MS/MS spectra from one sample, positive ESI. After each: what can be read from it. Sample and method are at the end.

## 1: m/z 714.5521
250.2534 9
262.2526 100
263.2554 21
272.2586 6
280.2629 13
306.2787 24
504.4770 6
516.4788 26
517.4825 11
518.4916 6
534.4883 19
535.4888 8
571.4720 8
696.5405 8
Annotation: Tentatively the lipid HexCer 34:2;O3 (C40H75NO9, [M+H]+). Confidence 0.52. Observed at 10.0 min.
Peaks: 250.2534 = C17H32N+ | 262.2526 = C18H32N+ | 272.2586 = C16H34NO2+ | 280.2629 = C18H34NO+ | 306.2787 = C20H36NO+ | 504.4770 = C33H62NO2+ | 516.4788 = C34H62NO2+ (C6H14O7 lost) | 518.4916 = C34H64NO2+ (C6H12O7 lost) | 534.4883 = C34H64NO3+ (C6H12O6 lost) | 571.4720 = C37H63O4+ (C3H13NO5 lost) | 696.5405 = C40H74NO8+ (H2O lost)

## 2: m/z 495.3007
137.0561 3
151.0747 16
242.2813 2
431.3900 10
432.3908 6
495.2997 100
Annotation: Ion formula C29H45NaO3P+; adduct and structure open. This ion alone may not settle the call. Observed at 9.8 min.

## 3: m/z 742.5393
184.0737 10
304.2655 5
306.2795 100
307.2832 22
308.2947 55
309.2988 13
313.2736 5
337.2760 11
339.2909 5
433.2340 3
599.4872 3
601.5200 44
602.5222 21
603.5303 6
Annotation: Ion formula probably C41H77NO8P+. Likely class: Glycerophospholipids. Confidence 0.68. Observed at 9.9 min.
Peaks: 184.0737 = C5H15NO4P+ | 306.2795 = C20H36NO+ | 308.2947 = C20H38NO+ | 313.2736 = C19H37O3+ | 337.2760 = C24H35N+• | 601.5200 = C39H69O4+ (C2H8NO4P lost)

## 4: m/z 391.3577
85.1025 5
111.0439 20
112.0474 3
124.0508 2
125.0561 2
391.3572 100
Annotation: Ion formula probably C26H47O2+. This scan alone may not settle the call. Confidence 0.88. Observed at 10.3 min.
Chance of each structure for C26H46O2 [M+H]+: 0.18 4-icosoxyphenol, CCCCCCCCCCCCCCCCCCCCOc1ccc(O)cc1 | 0.11 3-icosoxyphenol, CCCCCCCCCCCCCCCCCCCCOc1cccc(O)c1 | 0.05 1,4-Bis(decyloxy)benzene, CCCCCCCCCCOc1ccc(OCCCCCCCCCC)cc1 | 0.04 1,2-bis(3,7-dimethyloctoxy)benzene, CC(C)CCCC(C)CCOc1ccccc1OCCC(C)CCCC(C)C | 0.62 other
Peaks: 111.0439 = C6H7O2+ | 124.0508 = C7H8O2+• | 391.3572 = C26H47O2+ precursor

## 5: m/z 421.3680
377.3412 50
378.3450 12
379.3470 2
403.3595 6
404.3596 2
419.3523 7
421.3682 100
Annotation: Candidate ion formulas, none certain: C27H49O3+ 0.94. Top candidate: [M+H]+ of C27H48O3. Observed at 10.1 min.

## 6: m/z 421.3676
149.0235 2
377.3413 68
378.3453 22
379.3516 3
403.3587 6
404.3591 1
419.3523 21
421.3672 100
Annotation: Ion formula probably C27H49O3+. Confidence 0.59. Observed at 10.1 min.
Peaks: 377.3413 = C25H45O2+ (C2H4O lost) | 421.3672 = C27H49O3+ precursor

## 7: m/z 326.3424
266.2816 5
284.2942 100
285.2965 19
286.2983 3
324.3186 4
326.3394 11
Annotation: Ion C21H44NO+, likely [M+H]+ of C21H43NO; structure open. This scan alone may not settle the call. Confidence 0.84. Observed at 9.9 min.
Peaks: 284.2942 = C18H38NO+ (C3H6 lost) | 326.3394 = C21H44NO+ precursor

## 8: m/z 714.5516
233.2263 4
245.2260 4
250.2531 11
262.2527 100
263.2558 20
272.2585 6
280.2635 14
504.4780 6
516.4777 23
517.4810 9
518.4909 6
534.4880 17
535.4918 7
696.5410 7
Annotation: Tentatively the lipid HexCer 34:2;O3 (C40H75NO9, [M+H]+). Confidence 0.53. Observed at 10.0 min.
Peaks: 233.2263 = C17H29+ | 245.2260 = C18H29+ | 250.2531 = C17H32N+ | 262.2527 = C18H32N+ | 272.2585 = C16H34NO2+ | 280.2635 = C18H34NO+ | 504.4780 = C33H62NO2+ | 516.4777 = C34H62NO2+ (C6H14O7 lost) | 518.4909 = C34H64NO2+ (C6H12O7 lost) | 534.4880 = C34H64NO3+ (C6H12O6 lost) | 696.5410 = C40H74NO8+ (H2O lost)

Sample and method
Source given for the study: food metagenome
Acquired on: maXis
Run details: extract: ethanol-water; material: food; method: C18 reverse phase, positive ESI, maXis Impact HD
Project: GFOP - Food - Plate1-26;28
